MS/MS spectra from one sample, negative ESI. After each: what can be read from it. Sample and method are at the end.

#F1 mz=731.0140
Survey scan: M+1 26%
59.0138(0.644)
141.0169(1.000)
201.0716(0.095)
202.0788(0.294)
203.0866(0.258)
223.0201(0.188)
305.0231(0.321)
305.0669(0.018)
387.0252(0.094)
Probably not a sample metabolite as such: salt cluster ion, C16H27O20PNa7-. (p = 0.61). It comes off at 252 s. CE 40.

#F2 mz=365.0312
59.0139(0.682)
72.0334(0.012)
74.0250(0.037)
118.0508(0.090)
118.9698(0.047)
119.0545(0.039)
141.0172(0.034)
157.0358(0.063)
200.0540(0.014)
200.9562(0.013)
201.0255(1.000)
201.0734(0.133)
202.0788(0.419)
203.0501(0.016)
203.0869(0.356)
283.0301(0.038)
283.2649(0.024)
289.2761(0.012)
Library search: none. No confident formula. Low-mass fragments fit 118.0508 C4H8NO3-, 59.0139 C2H3O2-. It comes off at 252 s. CE 40.

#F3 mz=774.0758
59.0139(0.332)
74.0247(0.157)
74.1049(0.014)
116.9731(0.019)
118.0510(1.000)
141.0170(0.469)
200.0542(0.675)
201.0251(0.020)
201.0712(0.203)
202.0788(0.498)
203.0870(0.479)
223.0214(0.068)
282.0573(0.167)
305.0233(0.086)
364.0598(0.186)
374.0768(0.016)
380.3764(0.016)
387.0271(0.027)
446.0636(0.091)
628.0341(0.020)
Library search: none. No confident formula. Low-mass fragments fit 118.0510 C4H8NO3-, 74.0247 C2H4NO2-, 59.0139 C2H3O2-. It comes off at 252 s. CE 40.

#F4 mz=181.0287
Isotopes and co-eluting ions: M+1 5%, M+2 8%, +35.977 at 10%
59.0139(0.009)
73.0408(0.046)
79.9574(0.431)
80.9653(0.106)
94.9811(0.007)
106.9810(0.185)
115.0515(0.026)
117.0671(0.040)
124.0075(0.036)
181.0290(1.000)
Likely 2-[(2-aminoacetyl)amino]ethanesulfonic acid, NCC(=O)NCCS(=O)(=O)O (C4H10N2O4S, [M-H]-). (p = 0.75). It comes off at 254 s. CE 40.
Annotated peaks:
- m/z 181.0290 precursor
- m/z 124.0075 C2H6NO3S- taurine
- m/z 117.0671 C4H9N2O2- loss of O2S
- m/z 115.0515 C4H7N2O2- loss of H2O2S
- m/z 106.9810 C2H3O3S- loss of C2H6N2O
- m/z 80.9653 HO3S-
- m/z 73.0408 C2H5N2O-
Ranked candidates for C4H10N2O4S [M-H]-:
- 0.75 2-[(2-aminoacetyl)amino]ethanesulfonic acid, NCC(=O)NCCS(=O)(=O)O
- 0.25 other

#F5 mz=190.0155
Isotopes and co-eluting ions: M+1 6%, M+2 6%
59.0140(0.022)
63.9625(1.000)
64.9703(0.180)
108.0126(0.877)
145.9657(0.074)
Best ion formula, uncertain: C4H7F3NO2S-. (p = 0.57). It comes off at 254 s. CE 40.
Annotated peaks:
- m/z 108.0126 C2H6NO2S- loss of C2HF3
- m/z 64.9703 HO2S-
Ranked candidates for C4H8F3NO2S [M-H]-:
- 0.11 2,2,2-trifluoro-N,N-dimethylethanesulfonamide, CN(C)S(=O)(=O)CC(F)(F)F
- 0.07 CN(C)S(=O)(=O)C(F)C(F)F (in silico)
- 0.82 other

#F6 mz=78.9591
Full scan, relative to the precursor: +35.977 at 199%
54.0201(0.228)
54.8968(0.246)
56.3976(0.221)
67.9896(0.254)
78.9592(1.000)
Best ion formula, uncertain: O3P-. Possibly formed in the source. It comes off at 261 s. CE 30.

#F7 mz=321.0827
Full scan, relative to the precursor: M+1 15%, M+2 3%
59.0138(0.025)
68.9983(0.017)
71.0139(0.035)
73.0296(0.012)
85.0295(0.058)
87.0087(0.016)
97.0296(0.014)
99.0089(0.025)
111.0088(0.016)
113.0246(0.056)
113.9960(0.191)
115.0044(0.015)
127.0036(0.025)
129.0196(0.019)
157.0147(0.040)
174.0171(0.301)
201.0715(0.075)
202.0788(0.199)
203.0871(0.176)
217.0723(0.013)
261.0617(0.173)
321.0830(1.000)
Best ion formula, uncertain: C12H17O10-. This spectrum alone may not be enough to confirm it. (p = 0.82). It comes off at 264 s. CE 40.
Annotated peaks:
- m/z 321.0830 precursor
- m/z 261.0617 C10H13O8- loss of C2H4O2
- m/z 217.0723 C9H13O6-
- m/z 174.0171 C6H6O6-•
- m/z 157.0147 C6H5O5-
- m/z 129.0196 C5H5O4-
- m/z 127.0036 C5H3O4-
- m/z 115.0044 C4H3O4-
- m/z 113.9960 C4H2O4-•
- m/z 113.0246 C5H5O3-
- m/z 111.0088 C5H3O3-
- m/z 99.0089 C4H3O3-
- m/z 97.0296 C5H5O2-
- m/z 87.0087 C3H3O3-
- m/z 85.0295 C4H5O2-
- m/z 71.0139 C3H3O2-
- m/z 68.9983 C3HO2-
- m/z 59.0138 C2H3O2-

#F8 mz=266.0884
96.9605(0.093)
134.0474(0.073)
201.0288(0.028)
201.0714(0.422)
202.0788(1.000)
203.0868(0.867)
Best ion formula, uncertain: C10H12N5O4-. Some main peaks are unassigned, so the spectrum may be mixed. It comes off at 265 s. CE 50.

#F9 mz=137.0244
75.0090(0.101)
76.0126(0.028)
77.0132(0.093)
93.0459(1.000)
Ion C7H5O3-, likely [M-H]- of C7H6O3; structure open. It comes off at 266 s. CE 20.

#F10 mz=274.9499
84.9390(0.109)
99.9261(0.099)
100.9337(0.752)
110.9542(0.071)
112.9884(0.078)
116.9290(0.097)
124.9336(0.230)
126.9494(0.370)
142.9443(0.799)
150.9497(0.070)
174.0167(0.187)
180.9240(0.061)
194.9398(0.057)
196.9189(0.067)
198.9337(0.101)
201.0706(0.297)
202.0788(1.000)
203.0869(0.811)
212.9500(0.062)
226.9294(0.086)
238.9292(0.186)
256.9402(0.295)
Likely inorganic or metal-containing ion. (p = 0.80). It comes off at 270 s. CE 40.

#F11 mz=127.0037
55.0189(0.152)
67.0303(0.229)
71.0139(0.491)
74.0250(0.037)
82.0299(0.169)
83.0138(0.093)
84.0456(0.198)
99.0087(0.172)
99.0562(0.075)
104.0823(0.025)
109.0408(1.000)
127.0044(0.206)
Composition C5H3O4-; not identified further. The spectrum may be mixed. It comes off at 270 s. CE 40.

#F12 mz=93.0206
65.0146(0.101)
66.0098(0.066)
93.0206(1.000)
Ion C3HN4-, likely [M-H]- of C3H2N4; structure open. It comes off at 270 s. CE 40.

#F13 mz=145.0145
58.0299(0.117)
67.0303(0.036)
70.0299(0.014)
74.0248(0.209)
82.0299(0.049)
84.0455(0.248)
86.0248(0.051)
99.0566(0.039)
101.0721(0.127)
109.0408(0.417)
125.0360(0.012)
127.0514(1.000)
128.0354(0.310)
Best ion formula, uncertain: C5H5O5-. This ion alone may not settle the call. Some main peaks are unassigned, so the spectrum may be mixed. It comes off at 271 s. CE 40.

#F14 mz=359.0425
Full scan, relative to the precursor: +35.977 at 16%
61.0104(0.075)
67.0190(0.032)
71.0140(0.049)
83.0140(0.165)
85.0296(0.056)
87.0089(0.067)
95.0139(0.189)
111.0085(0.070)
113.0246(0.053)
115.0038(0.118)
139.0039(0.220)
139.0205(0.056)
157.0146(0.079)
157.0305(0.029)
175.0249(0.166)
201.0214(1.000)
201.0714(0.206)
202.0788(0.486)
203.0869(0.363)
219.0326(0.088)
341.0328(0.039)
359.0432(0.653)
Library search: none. No confident formula. Low-mass fragments fit 157.0146 C6H5O5-, 115.0038 C4H3O4-, 113.0246 C5H5O3-, 111.0085 C5H3O3-, 95.0139 C5H3O2-, 87.0089 C3H3O3-, 85.0296 C4H5O2-, 83.0140 C4H3O2-. It comes off at 271 s. CE 40.

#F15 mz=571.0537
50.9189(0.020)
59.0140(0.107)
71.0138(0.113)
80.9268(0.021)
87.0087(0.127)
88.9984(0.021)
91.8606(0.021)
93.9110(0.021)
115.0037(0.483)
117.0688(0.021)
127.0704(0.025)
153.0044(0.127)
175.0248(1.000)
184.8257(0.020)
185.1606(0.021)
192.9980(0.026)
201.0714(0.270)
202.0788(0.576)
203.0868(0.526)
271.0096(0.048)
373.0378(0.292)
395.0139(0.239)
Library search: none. Candidate ion formulas, none certain: C17H19N2O20- 0.49. Low-mass fragments fit 115.0037 C4H3O4-, 87.0087 C3H3O3-, 71.0138 C3H3O2-, 59.0140 C2H3O2-. It comes off at 271 s. CE 40.

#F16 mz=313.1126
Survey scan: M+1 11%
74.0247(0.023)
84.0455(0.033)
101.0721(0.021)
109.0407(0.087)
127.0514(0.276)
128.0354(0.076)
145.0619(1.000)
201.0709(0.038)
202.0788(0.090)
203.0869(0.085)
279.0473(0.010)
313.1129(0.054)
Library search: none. No confident formula. Low-mass fragments fit 145.0619 C5H9N2O3-, 128.0354 C5H6NO3-, 127.0514 C5H7N2O2-, 109.0407 C5H5N2O-. It comes off at 272 s. CE 40.

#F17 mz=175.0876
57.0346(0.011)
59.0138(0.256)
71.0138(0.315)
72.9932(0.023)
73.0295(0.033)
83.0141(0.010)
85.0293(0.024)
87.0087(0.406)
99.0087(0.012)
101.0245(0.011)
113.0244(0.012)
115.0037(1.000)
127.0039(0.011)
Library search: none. No confident formula. It comes off at 272 s. CE 30.

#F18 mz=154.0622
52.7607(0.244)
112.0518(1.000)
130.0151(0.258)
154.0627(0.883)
Ion C6H8N3O2-, likely [M-H]- of C6H9N3O2; structure open. A better scan would help confirm this. (p = 0.83). It comes off at 272 s. CE 30.
Annotated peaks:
- m/z 154.0627 precursor
- m/z 112.0518 C4H6N3O- loss of C2H2O

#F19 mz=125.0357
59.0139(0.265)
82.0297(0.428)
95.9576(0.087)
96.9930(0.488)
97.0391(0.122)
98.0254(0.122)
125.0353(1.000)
Ion C5H5N2O2-, likely [M-H]- of C5H6N2O2; structure open. (p = 0.93). It comes off at 273 s. CE 30.
Annotated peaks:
- m/z 125.0353 precursor
- m/z 98.0254 C4H4NO2- loss of HCN
- m/z 82.0297 C4H4NO- loss of HNCO
- m/z 59.0139 C2H3O2- loss of C3H2N2
Ranked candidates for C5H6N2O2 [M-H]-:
- 0.31 Thymine, Cc1cnc(O)nc1O
- 0.11 6-methyl-1H-pyrimidine-2,4-dione, Cc1cc(=O)[nH]c(=O)[nH]1
- 0.06 1,5-dihydro-1,3-diazepine-2,4-dione, O=C1CC=CNC(=O)N1
- 0.04 4-ethenyl-5-hydroxy-1,3-dihydroimidazol-2-one, C=Cc1[nH]c(=O)[nH]c1O
- 0.48 other

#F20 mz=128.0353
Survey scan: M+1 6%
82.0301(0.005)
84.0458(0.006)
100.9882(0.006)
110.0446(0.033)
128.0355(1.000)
Composition C5H6NO3-; not identified further. It comes off at 273 s. CE 20.

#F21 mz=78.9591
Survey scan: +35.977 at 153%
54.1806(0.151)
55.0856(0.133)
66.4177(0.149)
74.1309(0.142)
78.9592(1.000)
Composition O3P-; not identified further. Possibly formed in the source. It comes off at 275 s. CE 30.

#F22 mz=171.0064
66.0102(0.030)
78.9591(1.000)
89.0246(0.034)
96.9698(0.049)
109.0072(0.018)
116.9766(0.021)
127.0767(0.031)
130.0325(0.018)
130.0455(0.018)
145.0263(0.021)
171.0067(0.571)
Ion C3H8O6P-, likely [M-H]- of C3H9O6P; structure open. A better scan would help confirm this. (p = 0.82). It comes off at 277 s. CE 20.
Annotated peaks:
- m/z 171.0067 precursor
- m/z 96.9698 H2O4P- loss of C3H6O2
- m/z 78.9591 O3P- loss of C3H8O3
Ranked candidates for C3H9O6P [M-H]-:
- 0.28 Glycerol 3-phosphate, O=P(O)(O)OCC(O)CO
- 0.72 other

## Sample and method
Instrument: Thermo Orbitrap Exploris 120
Preparation in this study: Colon (25 mg) homogenised in cold 80% methanol, dried, reconstituted; HILIC ( Premier ZHILIC) on Orbitrap Exploris 120, negative ESI, m/z 70-1050, pooled QC runs.
Run type: pooled QC
Run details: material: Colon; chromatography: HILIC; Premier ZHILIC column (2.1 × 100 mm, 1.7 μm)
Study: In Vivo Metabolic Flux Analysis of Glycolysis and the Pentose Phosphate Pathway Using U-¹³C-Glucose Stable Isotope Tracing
